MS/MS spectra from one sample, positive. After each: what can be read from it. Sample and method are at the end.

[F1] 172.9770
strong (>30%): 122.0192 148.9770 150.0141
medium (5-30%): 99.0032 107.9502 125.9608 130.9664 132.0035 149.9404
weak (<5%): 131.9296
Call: Reads as inorganic or metal-containing ion. Estimated probability 0.80. RT = 1.8 min

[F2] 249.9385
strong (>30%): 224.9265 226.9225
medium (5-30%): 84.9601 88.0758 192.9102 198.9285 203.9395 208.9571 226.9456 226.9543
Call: Reads as inorganic or metal-containing ion. Estimated probability 0.80. RT = 1.8 min

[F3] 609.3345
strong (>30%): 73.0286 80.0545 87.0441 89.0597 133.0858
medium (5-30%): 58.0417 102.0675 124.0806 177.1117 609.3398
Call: Unknown. RT = 1.9 min

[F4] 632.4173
strong (>30%): 73.0286 87.0440 89.0597 133.0858
medium (5-30%): 58.0417 73.0649 80.0545 102.0675 124.0806 177.1124
Call: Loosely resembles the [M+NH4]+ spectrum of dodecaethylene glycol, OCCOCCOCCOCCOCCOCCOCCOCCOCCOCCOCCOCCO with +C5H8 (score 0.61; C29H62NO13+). RT = 1.9 min

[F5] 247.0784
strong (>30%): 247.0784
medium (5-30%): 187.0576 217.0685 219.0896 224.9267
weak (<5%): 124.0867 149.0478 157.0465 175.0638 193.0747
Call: Neutral losses: CH2O to 217.0685, C2H4O2 to 187.0576. RT = 1.9 min

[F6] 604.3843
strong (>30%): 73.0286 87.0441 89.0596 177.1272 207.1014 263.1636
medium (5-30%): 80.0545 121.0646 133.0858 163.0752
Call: Fragments: 263.1636 C16H23O3+, 207.1014 C12H15O3+, 177.1272 C12H17O+, 87.0441 C4H7O2+. [M+NH4]+ of C34H50O8; probably Cc1cc(CCC(=O)OCCOCCOCCOC(=O)CCc2cc(C)c(O)c(C(C)(C)C)c2)cc(C(C)(C)C)c1O or a near isomer. Estimated probability 0.80. RT = 1.9 min.
Possible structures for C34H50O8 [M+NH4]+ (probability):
Cc1cc(CCC(=O)OCCOCCOCCOC(=O)CCc2cc(C)c(O)c(C(C)(C)C)c2)cc(C(C)(C)C)c1O: 0.26
Cc1cc(O)c(C(C)(C)C)cc1CCC(=O)OCCOCCOCCOC(=O)CCc1cc(C(C)(C)C)c(O)cc1C: 0.08
CCCCc1cc(CCC(=O)OCCOCCOCCOC(=O)CCc2cc(C)c(O)c(CCCC)c2)cc(C)c1O: 0.04
Cc1cc(CCC(=O)OCCOCCOCCOC(=O)CCc2cc(C)c(O)c(CC(C)C)c2)cc(CC(C)C)c1O: 0.04
Cc1c(CCC(=O)OCCOCCOCCOC(=O)CCc2ccc(O)c(C(C)(C)C)c2C)ccc(O)c1C(C)(C)C: 0.03
something else: 0.55

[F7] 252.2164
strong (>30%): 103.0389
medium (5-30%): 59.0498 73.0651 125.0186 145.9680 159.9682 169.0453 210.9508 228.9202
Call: Not annotated. RT = 2.0 min

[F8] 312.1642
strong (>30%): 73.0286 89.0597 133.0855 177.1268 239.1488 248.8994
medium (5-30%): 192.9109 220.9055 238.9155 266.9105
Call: Candidate ion formulas, none certain: C12H26NO8+ (45% of fragment height). RT = 2.0 min

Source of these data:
Mass spectrometer: Q Exactive
This injection: run type: blank; method: Kinetex 2.6 um C18
Project: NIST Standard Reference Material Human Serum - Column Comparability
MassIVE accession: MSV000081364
